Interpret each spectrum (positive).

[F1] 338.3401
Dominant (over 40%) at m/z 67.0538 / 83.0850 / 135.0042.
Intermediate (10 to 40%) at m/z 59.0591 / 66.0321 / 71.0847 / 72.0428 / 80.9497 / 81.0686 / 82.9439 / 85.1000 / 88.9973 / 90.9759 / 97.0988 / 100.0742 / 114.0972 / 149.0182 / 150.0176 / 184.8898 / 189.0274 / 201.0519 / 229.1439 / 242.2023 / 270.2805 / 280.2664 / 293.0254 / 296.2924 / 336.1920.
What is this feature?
Losses from the precursor: C3H6 to 296.2924. RT 10.8 min.

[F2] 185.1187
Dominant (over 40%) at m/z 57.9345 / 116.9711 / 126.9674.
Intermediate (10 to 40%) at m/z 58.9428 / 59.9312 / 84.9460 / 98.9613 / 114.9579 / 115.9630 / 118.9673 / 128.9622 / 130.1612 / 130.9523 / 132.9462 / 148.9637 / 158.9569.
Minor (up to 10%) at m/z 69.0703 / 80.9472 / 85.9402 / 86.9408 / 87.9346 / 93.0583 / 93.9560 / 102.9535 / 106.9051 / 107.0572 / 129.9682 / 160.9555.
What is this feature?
Best ion formula, uncertain: C10H17O3+. This spectrum alone may not be enough to confirm it. Much of the strong signal is not assigned to this ion. RT 10.9 min.

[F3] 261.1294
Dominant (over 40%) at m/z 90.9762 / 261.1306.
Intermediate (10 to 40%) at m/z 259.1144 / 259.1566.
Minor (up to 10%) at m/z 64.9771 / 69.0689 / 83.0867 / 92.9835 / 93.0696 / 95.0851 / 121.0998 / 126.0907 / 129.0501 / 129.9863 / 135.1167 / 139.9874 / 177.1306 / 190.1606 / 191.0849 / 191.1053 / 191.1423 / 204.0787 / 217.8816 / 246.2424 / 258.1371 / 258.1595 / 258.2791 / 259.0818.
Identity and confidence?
No annotation. RT 10.9 min.

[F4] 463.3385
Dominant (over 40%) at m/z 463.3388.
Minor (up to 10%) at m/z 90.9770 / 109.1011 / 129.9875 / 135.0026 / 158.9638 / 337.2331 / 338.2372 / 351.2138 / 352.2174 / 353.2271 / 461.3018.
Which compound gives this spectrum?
Formula candidates: C23H47N2O7+ (56% of fragment height). RT 10.9 min.

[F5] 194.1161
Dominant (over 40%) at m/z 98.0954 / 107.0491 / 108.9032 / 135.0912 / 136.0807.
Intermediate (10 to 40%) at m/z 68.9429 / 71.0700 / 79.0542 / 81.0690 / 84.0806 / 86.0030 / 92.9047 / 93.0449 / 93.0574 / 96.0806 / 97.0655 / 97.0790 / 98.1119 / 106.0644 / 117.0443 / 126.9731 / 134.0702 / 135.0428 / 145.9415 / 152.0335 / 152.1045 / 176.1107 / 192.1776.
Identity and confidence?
Losses from the precursor: C2H2O to 152.1045, C3H9N to 135.0428. RT 10.9 min.

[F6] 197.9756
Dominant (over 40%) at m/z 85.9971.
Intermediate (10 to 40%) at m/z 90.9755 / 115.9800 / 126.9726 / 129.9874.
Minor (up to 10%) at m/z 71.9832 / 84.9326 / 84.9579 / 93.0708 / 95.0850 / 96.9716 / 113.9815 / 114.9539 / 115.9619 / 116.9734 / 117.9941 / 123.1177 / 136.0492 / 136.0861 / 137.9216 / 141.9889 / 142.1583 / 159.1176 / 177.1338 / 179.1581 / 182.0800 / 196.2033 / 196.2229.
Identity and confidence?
No confident match or formula. RT 11.0 min.

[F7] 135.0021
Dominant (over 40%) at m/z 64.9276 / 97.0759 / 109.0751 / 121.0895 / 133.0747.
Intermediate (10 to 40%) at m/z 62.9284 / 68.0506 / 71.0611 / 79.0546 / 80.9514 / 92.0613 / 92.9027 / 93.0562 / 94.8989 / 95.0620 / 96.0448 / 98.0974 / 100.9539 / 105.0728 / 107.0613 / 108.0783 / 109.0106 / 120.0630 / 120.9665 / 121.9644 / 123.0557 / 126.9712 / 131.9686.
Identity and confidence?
Unknown. RT 11.0 min.

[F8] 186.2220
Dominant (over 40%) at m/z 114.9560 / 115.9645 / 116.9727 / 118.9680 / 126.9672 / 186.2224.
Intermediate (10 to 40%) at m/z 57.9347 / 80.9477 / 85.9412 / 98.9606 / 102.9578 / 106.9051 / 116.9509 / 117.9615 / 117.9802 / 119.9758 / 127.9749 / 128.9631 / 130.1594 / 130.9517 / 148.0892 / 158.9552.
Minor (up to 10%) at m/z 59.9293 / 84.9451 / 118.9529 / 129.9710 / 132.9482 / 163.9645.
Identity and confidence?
Best ion formula, uncertain: C12H28N+. Much of the strong signal is not assigned to this ion. RT 11.1 min.

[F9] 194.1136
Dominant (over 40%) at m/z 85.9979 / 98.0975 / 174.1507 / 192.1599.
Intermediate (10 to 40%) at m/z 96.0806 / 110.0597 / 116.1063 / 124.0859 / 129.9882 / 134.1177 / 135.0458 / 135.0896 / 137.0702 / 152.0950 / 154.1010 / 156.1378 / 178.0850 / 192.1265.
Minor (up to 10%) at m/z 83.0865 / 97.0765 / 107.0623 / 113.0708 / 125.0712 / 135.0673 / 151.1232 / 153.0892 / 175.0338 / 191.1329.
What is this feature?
No confident match or formula. RT 11.2 min.

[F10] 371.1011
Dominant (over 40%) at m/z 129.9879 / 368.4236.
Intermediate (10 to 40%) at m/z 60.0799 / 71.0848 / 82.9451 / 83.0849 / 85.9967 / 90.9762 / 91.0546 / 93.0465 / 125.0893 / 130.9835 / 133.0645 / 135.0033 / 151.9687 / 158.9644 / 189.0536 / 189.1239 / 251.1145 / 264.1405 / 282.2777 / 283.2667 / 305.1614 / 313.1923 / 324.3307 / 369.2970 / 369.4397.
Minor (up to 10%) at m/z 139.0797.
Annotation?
Unassigned. RT 11.2 min.

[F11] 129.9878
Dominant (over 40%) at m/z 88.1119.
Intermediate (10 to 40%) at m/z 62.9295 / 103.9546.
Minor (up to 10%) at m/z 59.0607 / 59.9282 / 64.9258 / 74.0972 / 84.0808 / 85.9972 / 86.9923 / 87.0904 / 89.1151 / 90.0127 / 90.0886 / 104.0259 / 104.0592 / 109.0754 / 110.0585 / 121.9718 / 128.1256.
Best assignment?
Not annotated. RT 11.4 min.

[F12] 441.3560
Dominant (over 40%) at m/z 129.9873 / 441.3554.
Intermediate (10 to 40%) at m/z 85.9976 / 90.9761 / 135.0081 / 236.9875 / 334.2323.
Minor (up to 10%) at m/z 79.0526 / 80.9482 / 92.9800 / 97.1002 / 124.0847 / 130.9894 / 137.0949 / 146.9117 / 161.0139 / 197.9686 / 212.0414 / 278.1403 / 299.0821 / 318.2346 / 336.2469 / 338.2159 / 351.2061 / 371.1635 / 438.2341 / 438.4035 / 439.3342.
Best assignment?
Unknown. RT 11.5 min.

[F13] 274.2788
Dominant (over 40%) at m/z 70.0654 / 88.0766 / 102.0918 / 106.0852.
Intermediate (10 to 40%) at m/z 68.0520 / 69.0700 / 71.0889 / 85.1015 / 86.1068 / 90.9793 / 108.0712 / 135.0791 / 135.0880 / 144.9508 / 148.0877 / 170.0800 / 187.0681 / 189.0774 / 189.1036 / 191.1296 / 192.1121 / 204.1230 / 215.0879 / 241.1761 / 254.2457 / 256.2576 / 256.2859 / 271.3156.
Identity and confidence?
Unassigned. RT 11.7 min.

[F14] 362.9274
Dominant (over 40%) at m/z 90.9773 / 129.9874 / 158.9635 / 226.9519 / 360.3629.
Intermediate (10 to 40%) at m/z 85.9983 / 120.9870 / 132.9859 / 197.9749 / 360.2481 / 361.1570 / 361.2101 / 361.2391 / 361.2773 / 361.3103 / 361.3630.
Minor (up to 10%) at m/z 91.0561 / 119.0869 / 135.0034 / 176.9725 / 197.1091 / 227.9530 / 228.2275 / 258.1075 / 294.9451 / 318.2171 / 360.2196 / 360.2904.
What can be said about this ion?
Likely inorganic or metal-containing ion. RT 11.8 min.

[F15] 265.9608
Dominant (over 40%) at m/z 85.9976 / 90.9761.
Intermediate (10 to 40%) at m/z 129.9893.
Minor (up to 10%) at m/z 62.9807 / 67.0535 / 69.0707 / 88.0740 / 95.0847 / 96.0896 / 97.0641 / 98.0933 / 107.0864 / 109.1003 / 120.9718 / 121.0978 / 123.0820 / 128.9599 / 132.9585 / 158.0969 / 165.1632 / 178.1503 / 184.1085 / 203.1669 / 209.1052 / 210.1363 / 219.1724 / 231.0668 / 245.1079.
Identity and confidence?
Unassigned. RT 11.8 min.

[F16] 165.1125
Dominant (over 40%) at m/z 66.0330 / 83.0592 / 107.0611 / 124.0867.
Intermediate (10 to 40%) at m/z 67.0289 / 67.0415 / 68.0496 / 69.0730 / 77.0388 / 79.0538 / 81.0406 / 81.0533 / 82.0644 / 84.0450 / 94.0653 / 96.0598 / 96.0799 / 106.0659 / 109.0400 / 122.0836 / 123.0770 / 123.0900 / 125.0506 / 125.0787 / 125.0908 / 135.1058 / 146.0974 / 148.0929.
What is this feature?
Possibly a dimer of the ion at 83.0592. RT 11.8 min.

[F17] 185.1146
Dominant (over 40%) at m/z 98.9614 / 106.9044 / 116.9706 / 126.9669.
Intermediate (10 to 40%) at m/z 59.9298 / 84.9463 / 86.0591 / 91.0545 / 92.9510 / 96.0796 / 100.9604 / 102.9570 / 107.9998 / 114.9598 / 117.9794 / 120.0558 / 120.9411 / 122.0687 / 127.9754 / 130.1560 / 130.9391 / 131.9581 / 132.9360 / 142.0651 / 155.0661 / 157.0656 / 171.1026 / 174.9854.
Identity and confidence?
Unknown. RT 12.0 min.

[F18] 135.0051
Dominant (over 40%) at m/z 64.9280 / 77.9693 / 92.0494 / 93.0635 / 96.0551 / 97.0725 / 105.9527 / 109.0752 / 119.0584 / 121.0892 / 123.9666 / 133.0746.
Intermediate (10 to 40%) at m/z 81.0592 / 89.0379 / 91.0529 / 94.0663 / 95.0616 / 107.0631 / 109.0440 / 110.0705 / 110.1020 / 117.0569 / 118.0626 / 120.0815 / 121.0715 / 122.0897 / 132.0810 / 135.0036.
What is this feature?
Unknown. RT 12.0 min.

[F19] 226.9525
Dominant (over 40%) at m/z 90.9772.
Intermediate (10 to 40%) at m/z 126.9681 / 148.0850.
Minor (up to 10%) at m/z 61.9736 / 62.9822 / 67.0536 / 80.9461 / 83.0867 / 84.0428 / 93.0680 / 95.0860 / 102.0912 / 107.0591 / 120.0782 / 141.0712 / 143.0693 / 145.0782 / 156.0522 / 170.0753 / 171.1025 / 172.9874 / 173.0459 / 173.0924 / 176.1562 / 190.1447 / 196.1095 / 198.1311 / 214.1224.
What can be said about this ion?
Reads as salt cluster ion (C3HO4F3Na3+). A better scan would help confirm this. RT 12.0 min.

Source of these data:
Run type: blank
Dataset: 20200311 Pseudomonas psychrophila sp JB418 MS2
